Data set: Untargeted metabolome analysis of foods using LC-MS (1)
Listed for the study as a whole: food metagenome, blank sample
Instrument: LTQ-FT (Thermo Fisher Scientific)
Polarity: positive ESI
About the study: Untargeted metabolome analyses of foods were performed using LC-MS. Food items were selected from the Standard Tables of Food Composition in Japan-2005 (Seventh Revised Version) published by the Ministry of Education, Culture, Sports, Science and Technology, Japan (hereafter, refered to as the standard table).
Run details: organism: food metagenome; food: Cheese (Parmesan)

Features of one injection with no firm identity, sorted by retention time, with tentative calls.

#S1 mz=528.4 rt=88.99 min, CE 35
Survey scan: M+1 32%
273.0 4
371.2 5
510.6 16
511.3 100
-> Tentative composition C26H58NO9+. The call may need more than this one scan.

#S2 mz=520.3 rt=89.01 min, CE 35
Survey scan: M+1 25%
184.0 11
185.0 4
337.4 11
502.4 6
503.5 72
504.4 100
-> Tentative composition C26H51NO7P+. The call may need more than this one scan.

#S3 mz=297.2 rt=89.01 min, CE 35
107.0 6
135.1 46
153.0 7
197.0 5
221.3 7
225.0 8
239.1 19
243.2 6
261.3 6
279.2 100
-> Tentative composition C17H29O4+. The call may need more than this one scan. The spectrum may be mixed.

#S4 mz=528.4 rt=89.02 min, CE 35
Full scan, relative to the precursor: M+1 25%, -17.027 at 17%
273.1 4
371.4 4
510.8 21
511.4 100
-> Tentative composition C26H58NO9+. The call may need more than this one scan.

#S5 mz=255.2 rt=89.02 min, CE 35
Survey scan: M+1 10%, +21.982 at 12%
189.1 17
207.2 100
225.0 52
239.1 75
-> Tentative composition C16H31O2+. This scan alone may not settle the call.

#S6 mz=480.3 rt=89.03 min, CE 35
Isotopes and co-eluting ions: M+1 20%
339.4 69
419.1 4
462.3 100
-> Tentative composition C23H47NO7P+. The call may need more than this one scan.

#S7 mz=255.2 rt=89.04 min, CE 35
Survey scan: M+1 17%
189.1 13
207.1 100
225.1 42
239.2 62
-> Tentative composition C16H31O2+. This scan alone may not settle the call.

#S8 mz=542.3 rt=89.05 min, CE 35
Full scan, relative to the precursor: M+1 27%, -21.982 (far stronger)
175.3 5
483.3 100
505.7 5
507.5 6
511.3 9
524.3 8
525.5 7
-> Tentative composition C26H50NNaO7P+. The call may need more than this one scan.

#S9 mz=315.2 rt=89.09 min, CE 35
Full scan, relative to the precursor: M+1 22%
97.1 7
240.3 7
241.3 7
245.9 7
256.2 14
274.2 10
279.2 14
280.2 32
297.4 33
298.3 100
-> Tentative composition C21H31O2+. The call may need more than this one scan.

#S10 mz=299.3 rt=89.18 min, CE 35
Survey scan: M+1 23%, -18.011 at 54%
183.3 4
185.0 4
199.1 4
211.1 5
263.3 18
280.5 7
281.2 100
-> Tentative composition C18H35O3+. The call may need more than this one scan.

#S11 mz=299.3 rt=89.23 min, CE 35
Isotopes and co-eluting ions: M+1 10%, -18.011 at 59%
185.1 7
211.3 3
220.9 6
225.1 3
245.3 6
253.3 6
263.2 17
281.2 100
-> Tentative composition C18H35O3+. The call may need more than this one scan.

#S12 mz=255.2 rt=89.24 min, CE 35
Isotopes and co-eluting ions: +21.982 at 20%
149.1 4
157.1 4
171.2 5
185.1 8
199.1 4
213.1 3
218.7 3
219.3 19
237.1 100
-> Tentative composition C16H31O2+. The call may need more than this one scan.

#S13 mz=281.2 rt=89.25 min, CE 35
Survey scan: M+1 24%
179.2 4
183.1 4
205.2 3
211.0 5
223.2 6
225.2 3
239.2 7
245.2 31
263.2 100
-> Tentative composition C18H33O2+. The call may need more than this one scan.

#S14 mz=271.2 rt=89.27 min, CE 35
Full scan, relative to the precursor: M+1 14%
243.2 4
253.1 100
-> Tentative composition C16H31O3+. The call may need more than this one scan.

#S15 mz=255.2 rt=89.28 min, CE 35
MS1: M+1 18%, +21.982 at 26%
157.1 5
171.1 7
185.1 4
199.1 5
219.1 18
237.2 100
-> Tentative composition C16H31O2+. The call may need more than this one scan.

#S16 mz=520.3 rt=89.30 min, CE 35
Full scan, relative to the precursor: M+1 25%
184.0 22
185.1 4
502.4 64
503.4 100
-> Tentative composition C26H51NO7P+. The call may need more than this one scan.

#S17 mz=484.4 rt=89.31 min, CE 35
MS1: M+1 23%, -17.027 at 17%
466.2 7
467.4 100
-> Tentative composition C24H54NO8+. The call may need more than this one scan. Estimated probability 0.75.
Ranked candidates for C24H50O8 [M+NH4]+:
CCCCCCCCCCOCCOCCOCCOCCOCCOCCOCCO: 0.35
CC(C)CCCCCCCOCCOCCOCCOCCOCCOCCOCCO: 0.07
other: 0.58

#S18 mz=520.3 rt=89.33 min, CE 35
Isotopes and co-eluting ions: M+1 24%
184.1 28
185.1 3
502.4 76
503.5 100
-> Tentative composition C26H51NO7P+. The call may need more than this one scan.

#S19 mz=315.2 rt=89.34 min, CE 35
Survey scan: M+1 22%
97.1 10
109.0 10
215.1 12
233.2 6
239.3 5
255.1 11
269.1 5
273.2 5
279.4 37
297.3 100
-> Tentative composition C21H31O2+. The call may need more than this one scan.

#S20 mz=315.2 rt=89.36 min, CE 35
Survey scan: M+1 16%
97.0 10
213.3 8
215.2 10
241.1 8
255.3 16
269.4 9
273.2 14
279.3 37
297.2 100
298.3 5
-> Tentative composition C21H31O2+. The call may need more than this one scan.

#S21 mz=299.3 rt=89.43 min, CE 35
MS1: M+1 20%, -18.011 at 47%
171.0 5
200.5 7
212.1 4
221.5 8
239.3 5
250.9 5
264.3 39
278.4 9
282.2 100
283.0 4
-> Tentative composition C18H35O3+. The call may need more than this one scan.

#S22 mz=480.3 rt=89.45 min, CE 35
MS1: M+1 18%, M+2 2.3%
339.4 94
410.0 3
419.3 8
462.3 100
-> Tentative composition C23H47NO7P+. The call may need more than this one scan.

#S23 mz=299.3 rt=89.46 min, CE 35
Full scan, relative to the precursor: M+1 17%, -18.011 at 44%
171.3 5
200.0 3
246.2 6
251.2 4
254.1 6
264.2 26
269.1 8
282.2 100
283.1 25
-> Tentative composition C18H35O3+. The call may need more than this one scan.

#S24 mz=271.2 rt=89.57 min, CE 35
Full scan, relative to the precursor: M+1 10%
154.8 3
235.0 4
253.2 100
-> Tentative composition C16H31O3+. The call may need more than this one scan.

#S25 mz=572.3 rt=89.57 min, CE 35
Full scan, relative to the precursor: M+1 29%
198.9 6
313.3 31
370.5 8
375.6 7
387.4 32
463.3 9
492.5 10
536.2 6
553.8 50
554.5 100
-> Tentative composition C28H47NO9P+. The call may need more than this one scan.

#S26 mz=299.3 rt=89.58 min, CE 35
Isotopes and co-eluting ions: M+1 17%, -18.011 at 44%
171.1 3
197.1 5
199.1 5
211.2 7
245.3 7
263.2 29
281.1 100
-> Tentative composition C18H35O3+. The call may need more than this one scan.

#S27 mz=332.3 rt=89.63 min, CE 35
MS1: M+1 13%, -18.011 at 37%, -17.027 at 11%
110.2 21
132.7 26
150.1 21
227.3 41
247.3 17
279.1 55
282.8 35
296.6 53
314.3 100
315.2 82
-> Tentative composition C18H38NO4+. The call may need more than this one scan.

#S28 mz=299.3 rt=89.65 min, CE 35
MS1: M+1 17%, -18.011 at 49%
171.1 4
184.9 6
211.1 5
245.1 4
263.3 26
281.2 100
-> Tentative composition C18H35O3+. The call may need more than this one scan.

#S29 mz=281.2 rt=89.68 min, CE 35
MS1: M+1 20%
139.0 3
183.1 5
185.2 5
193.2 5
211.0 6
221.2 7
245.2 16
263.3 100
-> Tentative composition C18H33O2+. The call may need more than this one scan.

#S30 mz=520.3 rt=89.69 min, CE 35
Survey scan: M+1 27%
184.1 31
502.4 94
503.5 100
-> Tentative composition C26H51NO7P+. The call may need more than this one scan.
